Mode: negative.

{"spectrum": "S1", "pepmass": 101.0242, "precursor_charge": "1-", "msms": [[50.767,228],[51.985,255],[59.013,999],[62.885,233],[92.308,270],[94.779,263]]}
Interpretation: The ion is C4H5O3-. This scan alone may not settle the call. Some main peaks are unassigned, so the spectrum may be mixed. Eluted at 10.9 min. Energy setting: 35.

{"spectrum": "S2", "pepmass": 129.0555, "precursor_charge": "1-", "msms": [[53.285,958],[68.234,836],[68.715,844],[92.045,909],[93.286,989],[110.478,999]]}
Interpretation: The ion is C6H9O3-. This scan alone may not settle the call. Some main peaks are unassigned, so the spectrum may be mixed. Eluted at 10.9 min. Energy setting: 35.

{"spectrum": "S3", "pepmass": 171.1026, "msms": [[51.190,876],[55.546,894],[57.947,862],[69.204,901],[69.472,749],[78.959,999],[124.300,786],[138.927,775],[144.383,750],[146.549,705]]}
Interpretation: The ion is C9H15O3-. This scan alone may not settle the call. Some main peaks are unassigned, so the spectrum may be mixed. Eluted at 10.9 min. Energy setting: 35.

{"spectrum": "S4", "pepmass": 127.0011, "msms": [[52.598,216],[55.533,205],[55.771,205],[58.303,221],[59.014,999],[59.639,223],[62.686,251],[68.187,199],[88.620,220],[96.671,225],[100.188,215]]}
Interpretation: Tentative composition C3H4NaO4-. This ion alone may not settle the call. Some main peaks are unassigned, so the spectrum may be mixed. Eluted at 10.9 min. Energy setting: 35.

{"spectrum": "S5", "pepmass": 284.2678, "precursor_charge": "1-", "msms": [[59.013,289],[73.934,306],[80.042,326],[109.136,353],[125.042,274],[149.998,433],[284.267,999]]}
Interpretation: The ion is C18H35O2-. The selected precursor is its M+1 isotope peak. Eluted at 10.9 min. Energy setting: 35.

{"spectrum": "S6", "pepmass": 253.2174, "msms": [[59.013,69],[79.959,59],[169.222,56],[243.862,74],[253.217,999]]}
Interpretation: Tentative composition C16H29O2-. This scan alone may not settle the call. Eluted at 10.9 min. Energy setting: 35.

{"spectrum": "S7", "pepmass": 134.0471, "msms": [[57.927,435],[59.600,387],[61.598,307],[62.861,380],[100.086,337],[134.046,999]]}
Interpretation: The ion is C5H4N5-. This scan alone may not settle the call. Some main peaks are unassigned, so the spectrum may be mixed. Eluted at 10.9 min. Energy setting: 35.

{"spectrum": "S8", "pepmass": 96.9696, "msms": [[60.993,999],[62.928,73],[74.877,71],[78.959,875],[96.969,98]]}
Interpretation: Likely formula CH3ClO3 ([M-H]-, ion CH2ClO3-). This scan alone may not settle the call. Eluted at 11.0 min. Energy setting: 35.
Chance of each structure: chloromethanetriol, OC(O)(O)Cl as [M-H]- (0.22); Carbonic acid, O=C(O)O as [M+Cl]- (0.06); not listed (0.72)

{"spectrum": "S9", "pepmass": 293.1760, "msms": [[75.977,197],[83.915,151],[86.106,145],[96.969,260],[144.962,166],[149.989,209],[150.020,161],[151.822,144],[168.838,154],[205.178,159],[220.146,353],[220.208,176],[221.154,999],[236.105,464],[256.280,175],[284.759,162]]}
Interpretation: The ion is C17H25O4-. Some main peaks are unassigned, so the spectrum may be mixed. Eluted at 11.0 min. Energy setting: 35.

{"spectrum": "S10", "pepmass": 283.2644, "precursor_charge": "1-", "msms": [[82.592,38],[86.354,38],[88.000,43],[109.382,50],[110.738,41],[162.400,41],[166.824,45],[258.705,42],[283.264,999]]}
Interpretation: Tentative composition C18H35O2-. This scan alone may not settle the call. Eluted at 11.0 min. Energy setting: 35.

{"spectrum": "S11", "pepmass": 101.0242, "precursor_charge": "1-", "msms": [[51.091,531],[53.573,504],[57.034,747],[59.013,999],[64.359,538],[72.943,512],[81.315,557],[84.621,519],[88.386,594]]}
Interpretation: Fragment formulas: 59.013 C2H3O2-, 57.034 C3H5O-. Tentative composition C4H5O3-. Some main peaks are unassigned, so the spectrum may be mixed. Eluted at 11.0 min. Energy setting: 35.

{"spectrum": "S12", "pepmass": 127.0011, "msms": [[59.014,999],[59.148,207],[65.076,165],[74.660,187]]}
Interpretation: Likely formula C3H6O4 ([M+Na-2H]-, ion C3H4NaO4-). This ion alone may not settle the call. Eluted at 11.0 min. Energy setting: 35.

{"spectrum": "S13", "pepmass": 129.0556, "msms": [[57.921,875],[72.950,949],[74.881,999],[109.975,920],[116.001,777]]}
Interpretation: The ion is C6H9O3-. This scan alone may not settle the call. Some main peaks are unassigned, so the spectrum may be mixed. Eluted at 11.0 min. Energy setting: 35.

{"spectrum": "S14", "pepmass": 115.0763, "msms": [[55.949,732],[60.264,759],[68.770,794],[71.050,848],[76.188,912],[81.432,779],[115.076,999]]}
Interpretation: Tentative composition C6H11O2-. Some main peaks are unassigned, so the spectrum may be mixed. The spectrum may be mixed. Eluted at 11.0 min. Energy setting: 35.

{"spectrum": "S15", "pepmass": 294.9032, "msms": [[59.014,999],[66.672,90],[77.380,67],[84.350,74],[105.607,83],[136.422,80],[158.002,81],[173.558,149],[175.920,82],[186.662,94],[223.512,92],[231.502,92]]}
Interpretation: Reads as salt cluster ion (C4H6O8ClK2-). This scan alone may not settle the call. Eluted at 11.0 min. Energy setting: 35.

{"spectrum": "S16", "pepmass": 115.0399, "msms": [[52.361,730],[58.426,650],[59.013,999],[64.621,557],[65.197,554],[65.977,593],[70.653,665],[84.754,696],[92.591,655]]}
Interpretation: The ion is C5H7O3-. This scan alone may not settle the call. Some main peaks are unassigned, so the spectrum may be mixed. The spectrum may be mixed. Eluted at 11.0 min. Energy setting: 35.

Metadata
Organism or sample type: Vibrio cholerae
Instrument: Thermo Fusion Orbitrap
Material: bacterial cells
Strain: N16961 background
Method: hilic neg
Sample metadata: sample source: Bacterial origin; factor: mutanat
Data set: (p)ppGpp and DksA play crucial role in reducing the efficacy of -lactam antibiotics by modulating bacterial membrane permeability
